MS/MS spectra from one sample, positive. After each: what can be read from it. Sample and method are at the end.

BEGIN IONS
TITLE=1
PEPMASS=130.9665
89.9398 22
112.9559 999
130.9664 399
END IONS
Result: Losses from the precursor: H2O to 112.9559. Best ion formula, uncertain: C2H5Cl2O2+. Observed at 125 s.
Chance of each structure for C2H4Cl2O2 [M+H]+: 2,2-Dichloro-1,1-ethanediol, OC(O)C(Cl)Cl 0.14; dichloro(methoxy)methanol, COC(O)(Cl)Cl 0.09; other 0.77

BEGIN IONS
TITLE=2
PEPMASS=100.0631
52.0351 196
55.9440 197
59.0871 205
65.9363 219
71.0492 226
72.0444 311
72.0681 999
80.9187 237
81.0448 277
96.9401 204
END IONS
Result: Losses from the precursor: CO to 72.0681. Observed at 139 s.

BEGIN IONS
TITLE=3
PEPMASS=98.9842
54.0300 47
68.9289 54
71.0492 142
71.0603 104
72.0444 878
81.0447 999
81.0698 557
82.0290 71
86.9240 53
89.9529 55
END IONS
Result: Not annotated. Observed at 165 s.

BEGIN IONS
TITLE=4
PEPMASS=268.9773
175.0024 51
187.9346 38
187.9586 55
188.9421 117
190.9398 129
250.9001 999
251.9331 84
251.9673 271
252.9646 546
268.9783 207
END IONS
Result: Reads as inorganic or metal-containing ion. Observed at 237 s.

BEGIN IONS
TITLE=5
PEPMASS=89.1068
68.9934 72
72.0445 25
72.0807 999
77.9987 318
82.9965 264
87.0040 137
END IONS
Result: Losses from the precursor: NH3 to 72.0807. Ion C4H13N2+, likely [M+H]+ of C4H12N2; structure open. Class: Organonitrogen compounds. Observed at 268 s.
Chance of each structure for C4H12N2 [M+H]+: Putrescine, NCCCCN 0.20; other 0.80

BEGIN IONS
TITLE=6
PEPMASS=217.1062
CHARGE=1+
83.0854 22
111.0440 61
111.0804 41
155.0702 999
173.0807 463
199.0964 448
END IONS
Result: Losses from the precursor: H2O to 199.0964. Best ion formula, uncertain: C10H17O5+. The call may need more than this one scan. Observed at 280 s.
Chance of each structure: bis(2-hydroxyethyl) hexanedioate, O=C(CCCCC(=O)OCCO)OCCO as [M+H-H2O]+ 0.09; Lactone G (AA-DEG), O=C1CCCCC(=O)OCCOCCO1 as [M+H]+ 0.09; 6-[2-(2-hydroxyethoxy)ethoxy]-6-oxohexanoic acid, O=C(O)CCCCC(=O)OCCOCCO as [M+H-H2O]+ 0.06; other 0.76

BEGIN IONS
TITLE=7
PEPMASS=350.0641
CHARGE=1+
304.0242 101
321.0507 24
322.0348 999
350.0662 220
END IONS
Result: Losses from the precursor: C2H4 to 322.0348, C2H6O to 304.0242. Ranked ion formulas (unconfirmed): C11H16N3O8S+ (87% of fragment height). Observed at 301 s.

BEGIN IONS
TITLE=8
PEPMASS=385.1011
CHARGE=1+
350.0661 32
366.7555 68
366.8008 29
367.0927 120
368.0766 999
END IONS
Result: Losses from the precursor: NH3 to 368.0766, H2O to 367.0927. Ranked ion formulas (unconfirmed): C19H17N2O7+ (78% of fragment height). Observed at 302 s.

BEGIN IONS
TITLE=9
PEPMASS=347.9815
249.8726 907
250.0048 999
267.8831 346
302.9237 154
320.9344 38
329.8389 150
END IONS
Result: Losses from the precursor: C2H7N to 302.9237, H3PO4 to 250.0048. Observed at 320 s.

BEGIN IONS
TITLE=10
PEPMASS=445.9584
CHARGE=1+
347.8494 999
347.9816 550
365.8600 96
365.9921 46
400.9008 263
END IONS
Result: Reads as inorganic or metal-containing ion. Observed at 324 s.

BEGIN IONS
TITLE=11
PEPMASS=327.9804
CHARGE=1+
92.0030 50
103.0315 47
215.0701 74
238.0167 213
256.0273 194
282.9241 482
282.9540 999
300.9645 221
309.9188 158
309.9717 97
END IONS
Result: Reads as inorganic or metal-containing ion. Observed at 406 s.

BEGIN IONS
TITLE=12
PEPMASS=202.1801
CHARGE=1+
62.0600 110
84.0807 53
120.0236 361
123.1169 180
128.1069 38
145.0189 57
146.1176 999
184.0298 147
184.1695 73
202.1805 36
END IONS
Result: Losses from the precursor: C4H8 to 146.1176. Tentatively 4-Hydroxy-1-(2-hydroxyethyl)-2,2,6,6-tetramethylpiperidine, CC1(C)CC(O)CC(C)(C)N1CCO or a related isomer (C11H23NO2, [M+H]+). Observed at 416 s.
Chance of each structure for C11H23NO2 [M+H]+: 4-Hydroxy-1-(2-hydroxyethyl)-2,2,6,6-tetramethylpiperidine, CC1(C)CC(O)CC(C)(C)N1CCO 0.35; 1-(1-hydroxyethyl)-2,2,6,6-tetramethylpiperidin-4-ol, CC(O)N1C(C)(C)CC(O)CC1(C)C 0.06; 1-(2-hydroxyethyl)-2,2,5,5-tetramethylpiperidin-4-ol, CC1(C)CN(CCO)C(C)(C)CC1O 0.05; other 0.54

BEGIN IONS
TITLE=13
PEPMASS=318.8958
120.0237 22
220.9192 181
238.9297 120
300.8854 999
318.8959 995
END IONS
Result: Reads as inorganic or metal-containing ion. Observed at 431 s.

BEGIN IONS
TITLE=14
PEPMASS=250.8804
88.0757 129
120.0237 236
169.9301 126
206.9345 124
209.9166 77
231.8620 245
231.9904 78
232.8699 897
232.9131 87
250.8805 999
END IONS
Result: Reads as inorganic or metal-containing ion. Observed at 435 s.

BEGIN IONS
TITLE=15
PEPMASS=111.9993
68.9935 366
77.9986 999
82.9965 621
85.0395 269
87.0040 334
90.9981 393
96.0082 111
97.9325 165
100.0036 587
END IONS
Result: Losses from the precursor: HNCO to 68.9935. Observed at 463 s.

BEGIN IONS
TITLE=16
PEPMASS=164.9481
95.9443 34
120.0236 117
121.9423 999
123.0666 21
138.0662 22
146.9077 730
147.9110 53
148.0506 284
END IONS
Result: Reads as inorganic or metal-containing ion. Observed at 469 s.

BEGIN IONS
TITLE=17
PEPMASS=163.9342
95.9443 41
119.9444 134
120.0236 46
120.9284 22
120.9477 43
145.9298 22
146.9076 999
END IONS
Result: Losses from the precursor: NH3 to 146.9076, CO2 to 119.9444. Ion C3H3BrNO2+, likely [M+H]+ of C3H2BrNO2; structure open. Observed at 473 s.
Chance of each structure for C3H2BrNO2 [M+H]+: O=C1NC(=O)C1Br (in silico) 0.19; other 0.81

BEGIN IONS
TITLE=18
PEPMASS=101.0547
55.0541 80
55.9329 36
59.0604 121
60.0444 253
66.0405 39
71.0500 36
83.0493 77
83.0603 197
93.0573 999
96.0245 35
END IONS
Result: Unassigned. Observed at 477 s.

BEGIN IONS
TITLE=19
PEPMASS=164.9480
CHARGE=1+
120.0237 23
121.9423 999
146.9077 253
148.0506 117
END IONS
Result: Reads as inorganic or metal-containing ion. Observed at 501 s.

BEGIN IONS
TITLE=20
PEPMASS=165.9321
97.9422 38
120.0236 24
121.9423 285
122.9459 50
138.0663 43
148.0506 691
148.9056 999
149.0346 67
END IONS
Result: Losses from the precursor: NH3 to 148.9056, CO2 to 121.9423. Observed at 507 s.

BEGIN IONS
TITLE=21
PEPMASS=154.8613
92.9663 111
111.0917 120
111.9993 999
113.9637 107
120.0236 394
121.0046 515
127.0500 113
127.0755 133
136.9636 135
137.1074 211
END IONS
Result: No annotation. Observed at 531 s.

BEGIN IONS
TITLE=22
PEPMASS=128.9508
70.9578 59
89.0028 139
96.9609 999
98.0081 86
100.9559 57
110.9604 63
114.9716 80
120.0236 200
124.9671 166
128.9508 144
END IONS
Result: Reads as inorganic or metal-containing ion. Observed at 538 s.

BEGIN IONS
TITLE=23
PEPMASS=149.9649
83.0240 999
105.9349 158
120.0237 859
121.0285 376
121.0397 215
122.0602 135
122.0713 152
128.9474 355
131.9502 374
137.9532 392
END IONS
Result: No annotation. Observed at 567 s.

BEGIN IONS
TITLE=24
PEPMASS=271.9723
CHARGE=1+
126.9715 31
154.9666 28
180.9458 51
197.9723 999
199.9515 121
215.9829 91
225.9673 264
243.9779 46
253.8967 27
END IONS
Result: Reads as inorganic or metal-containing ion. Observed at 616 s.

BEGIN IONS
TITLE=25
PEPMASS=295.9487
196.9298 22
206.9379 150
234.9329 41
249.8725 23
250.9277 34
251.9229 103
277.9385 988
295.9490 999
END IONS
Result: Reads as inorganic or metal-containing ion. Observed at 617 s.

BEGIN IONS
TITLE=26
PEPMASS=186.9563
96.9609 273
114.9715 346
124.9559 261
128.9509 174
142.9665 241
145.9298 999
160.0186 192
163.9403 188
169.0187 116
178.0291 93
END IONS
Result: Reads as inorganic or metal-containing ion. Observed at 622 s.

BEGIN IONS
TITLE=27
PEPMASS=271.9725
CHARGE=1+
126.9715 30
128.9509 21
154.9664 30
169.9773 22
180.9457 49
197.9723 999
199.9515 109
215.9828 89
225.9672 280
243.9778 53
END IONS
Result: Reads as inorganic or metal-containing ion. Observed at 650 s.

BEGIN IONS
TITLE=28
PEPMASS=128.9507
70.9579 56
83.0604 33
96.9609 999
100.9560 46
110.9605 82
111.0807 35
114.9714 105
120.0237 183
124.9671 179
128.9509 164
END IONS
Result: Reads as inorganic or metal-containing ion. Observed at 655 s.

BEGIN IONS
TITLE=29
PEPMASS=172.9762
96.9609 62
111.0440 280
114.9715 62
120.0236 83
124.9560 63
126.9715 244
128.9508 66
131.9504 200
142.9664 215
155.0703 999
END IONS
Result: Reads as iron adduct ion (FeC4H7NO3+). Observed at 685 s.

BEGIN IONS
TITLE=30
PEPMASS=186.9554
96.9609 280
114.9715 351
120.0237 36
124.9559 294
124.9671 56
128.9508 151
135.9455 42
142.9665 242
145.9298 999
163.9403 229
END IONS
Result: Reads as inorganic or metal-containing ion. Observed at 708 s.

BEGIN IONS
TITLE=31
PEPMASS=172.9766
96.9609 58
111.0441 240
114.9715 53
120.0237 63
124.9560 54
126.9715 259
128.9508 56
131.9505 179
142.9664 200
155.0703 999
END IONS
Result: Reads as iron adduct ion (FeC4H7NO3+). Observed at 727 s.

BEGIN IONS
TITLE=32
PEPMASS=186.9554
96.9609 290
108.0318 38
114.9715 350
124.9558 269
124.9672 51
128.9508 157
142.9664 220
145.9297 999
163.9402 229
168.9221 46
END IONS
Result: Reads as inorganic or metal-containing ion. Observed at 741 s.

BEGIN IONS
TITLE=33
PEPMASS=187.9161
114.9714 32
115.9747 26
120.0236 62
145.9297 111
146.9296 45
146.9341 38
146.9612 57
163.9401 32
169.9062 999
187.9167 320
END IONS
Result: Reads as inorganic or metal-containing ion. Observed at 797 s.

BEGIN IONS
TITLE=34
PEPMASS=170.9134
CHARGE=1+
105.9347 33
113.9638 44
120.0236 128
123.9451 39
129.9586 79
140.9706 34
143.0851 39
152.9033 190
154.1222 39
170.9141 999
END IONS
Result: Reads as inorganic or metal-containing ion. Observed at 836 s.

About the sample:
Source given for the study: environmental samples
Mass spectrometer: LTQ Orbitrap Velos Pro
Sample metadata: time: day 28; microcosm type: abiotic; health: hydraulic fracturing impacted; setting: Alex Branch stream; material: stream water; treatment: DBNPA biocide
Title: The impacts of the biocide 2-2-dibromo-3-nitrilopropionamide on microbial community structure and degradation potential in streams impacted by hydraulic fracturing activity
